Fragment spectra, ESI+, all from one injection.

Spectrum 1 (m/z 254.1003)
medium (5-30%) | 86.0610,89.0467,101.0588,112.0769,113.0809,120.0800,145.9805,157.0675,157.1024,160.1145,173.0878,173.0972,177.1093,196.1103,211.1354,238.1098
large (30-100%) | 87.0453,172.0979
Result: Low-mass fragments fit 87.0453 C4H7O2+, 86.0610 C4H8NO+. Candidate ion formulas, none certain: C12H16NO5+ (score 0.39, explains 69%). Observed at 521 s.

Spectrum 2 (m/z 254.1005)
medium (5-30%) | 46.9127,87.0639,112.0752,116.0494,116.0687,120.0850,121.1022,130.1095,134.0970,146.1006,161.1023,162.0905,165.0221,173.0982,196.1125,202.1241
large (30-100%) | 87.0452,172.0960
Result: Low-mass fragments fit 121.1022 C9H13+, 87.0452 C4H7O2+. Candidate ion formulas, none certain: C12H16NO5+ (score 0.38, explains 64%). Observed at 524 s.

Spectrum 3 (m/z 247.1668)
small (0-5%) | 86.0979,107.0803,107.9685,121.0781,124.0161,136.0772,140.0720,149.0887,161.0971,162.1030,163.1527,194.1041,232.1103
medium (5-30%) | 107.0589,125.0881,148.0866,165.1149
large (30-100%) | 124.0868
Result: Tentative composition C12H19N6+. Confidence 0.74. Observed at 527 s.

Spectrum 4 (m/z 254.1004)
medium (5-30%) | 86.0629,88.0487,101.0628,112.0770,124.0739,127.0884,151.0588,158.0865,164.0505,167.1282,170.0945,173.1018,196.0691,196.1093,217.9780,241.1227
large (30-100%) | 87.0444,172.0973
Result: Low-mass fragments fit 127.0884 C6H11N2O+, 87.0444 C4H7O2+. Candidate ion formulas, none certain: C12H16NO5+ (score 0.27, explains 47%). Observed at 558 s.

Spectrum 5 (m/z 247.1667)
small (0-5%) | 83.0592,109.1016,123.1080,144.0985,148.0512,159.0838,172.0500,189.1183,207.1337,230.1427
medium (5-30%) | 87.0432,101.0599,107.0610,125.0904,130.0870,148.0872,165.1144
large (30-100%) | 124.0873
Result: Main product ions: 207.1337 C9H15N6+, 165.1144 C8H13N4+, 148.0872 C8H10N3+, 124.0873 C6H10N3+, 107.0610 C6H7N2+. Tentative composition C12H19N6+. Confidence 0.74. Observed at 558 s.

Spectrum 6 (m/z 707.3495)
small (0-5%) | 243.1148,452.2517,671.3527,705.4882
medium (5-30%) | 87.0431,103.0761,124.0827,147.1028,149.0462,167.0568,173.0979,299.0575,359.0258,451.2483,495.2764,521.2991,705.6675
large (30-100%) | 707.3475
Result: Low-mass fragments fit 87.0431 C4H7O2+. Observed at 566 s.

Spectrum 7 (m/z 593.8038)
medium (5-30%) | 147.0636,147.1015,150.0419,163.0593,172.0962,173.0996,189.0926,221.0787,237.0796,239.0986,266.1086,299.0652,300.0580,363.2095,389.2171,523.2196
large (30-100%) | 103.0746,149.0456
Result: Reads as siloxane background ion. A better scan would help confirm this. Confidence 0.93. Observed at 580 s.

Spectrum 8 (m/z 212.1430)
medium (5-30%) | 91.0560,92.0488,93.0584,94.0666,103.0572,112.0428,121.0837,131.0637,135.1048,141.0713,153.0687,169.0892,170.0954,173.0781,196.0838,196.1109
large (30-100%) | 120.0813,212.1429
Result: Neutral losses: C3H6 to 170.0954. Main product ions: 170.0954 C12H12N+, 120.0813 C8H10N+, 92.0488 C6H6N+. Ion C15H18N+, likely [M+H]+ of C15H17N; structure open. Confidence 0.82. Observed at 583 s.

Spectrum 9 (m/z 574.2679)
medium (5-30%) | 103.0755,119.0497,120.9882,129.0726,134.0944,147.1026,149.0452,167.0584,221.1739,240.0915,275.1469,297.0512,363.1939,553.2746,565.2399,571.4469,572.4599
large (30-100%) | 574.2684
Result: Reads as siloxane background ion. A better scan would help confirm this. Confidence 0.92. Observed at 583 s.

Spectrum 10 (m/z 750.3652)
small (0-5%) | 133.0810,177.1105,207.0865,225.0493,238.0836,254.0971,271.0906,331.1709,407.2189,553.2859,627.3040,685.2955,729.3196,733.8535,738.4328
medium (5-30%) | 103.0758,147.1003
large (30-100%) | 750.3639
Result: No confident match or formula. Observed at 585 s.

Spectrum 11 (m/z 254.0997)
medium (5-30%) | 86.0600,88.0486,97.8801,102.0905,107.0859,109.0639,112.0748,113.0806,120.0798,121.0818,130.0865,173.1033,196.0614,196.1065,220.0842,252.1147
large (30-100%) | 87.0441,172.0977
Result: Tentative composition C10H17NNaO5+. This ion alone may not settle the call. Confidence 0.55. Observed at 590 s.

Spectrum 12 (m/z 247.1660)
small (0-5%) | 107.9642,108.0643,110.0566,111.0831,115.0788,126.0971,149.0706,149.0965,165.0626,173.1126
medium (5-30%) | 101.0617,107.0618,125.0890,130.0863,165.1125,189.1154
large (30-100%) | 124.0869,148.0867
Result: Fragments: 165.1125 C8H13N4+, 148.0867 C8H10N3+, 124.0869 C6H10N3+, 107.0618 C6H7N2+. Tentative composition C12H19N6+. Confidence 0.74. Observed at 591 s.

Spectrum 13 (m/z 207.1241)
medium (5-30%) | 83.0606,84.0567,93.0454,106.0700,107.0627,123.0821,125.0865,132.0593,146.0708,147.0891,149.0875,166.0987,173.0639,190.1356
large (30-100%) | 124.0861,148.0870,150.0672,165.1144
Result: Neutral losses: C2H2O to 165.1144. Peaks explained: 166.0987 C8H12N3O+, 165.1144 C8H13N4+, 150.0672 C7H8N3O+, 148.0870 C8H10N3+, 146.0708 C8H8N3+, 124.0861 C6H10N3+. Tentative composition C10H15N4O+. Confidence 0.57. Observed at 598 s.

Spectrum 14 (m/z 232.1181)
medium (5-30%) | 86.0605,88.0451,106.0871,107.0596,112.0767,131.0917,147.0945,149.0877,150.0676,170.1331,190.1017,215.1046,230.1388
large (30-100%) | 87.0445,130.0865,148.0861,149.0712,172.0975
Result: Neutral losses: C2H4O2 to 172.0975, C6H10O4 to 86.0605. Fragments: 172.0975 C8H14NO3+, 130.0865 C6H12NO2+, 112.0767 C6H10NO+, 87.0445 C4H7O2+. Ion C10H18NO5+, likely [M+H]+ of C10H17NO5; structure open. Likely class: Carboxylic acids and derivatives. Confidence 0.71. Observed at 603 s.
Ranked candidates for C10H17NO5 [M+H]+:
- 2-[acetyl(2-acetyloxyethyl)amino]ethyl acetate, CC(=O)OCCN(CCOC(C)=O)C(C)=O (0.38)
- not listed (0.62)

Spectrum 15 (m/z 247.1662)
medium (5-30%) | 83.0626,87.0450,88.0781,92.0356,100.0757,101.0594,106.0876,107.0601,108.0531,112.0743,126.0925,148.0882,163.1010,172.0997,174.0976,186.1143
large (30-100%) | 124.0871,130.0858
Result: Tentative composition C12H19N6+. A better scan would help confirm this. Confidence 0.73. Observed at 603 s.

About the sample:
Acquired on: maXis
Study design: Background analysis of catchall buccal swabs, run without human sample material, to characterise chemical background from the swab itself. Swab extracts and zero-volume injections were analysed by positive-mode LC-MS/MS.
Method: C18 reversed phase, positive mode, LC-MS/MS, maXis Impact
Run type: blank
Study: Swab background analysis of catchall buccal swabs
